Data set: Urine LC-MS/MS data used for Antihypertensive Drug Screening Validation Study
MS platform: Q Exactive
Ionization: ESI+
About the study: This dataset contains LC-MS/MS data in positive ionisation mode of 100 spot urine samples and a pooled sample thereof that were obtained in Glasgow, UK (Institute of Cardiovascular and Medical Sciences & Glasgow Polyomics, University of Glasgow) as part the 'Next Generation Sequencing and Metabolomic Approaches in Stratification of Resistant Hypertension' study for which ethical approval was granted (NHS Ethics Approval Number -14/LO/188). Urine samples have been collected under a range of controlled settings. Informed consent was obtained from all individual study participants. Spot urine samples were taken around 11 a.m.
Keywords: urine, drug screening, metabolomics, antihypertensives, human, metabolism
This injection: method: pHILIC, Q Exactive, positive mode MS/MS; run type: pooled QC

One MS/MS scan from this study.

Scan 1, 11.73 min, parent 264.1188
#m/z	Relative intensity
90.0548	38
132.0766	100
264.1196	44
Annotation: Small ions: 90.0548 C3H8NO2+.
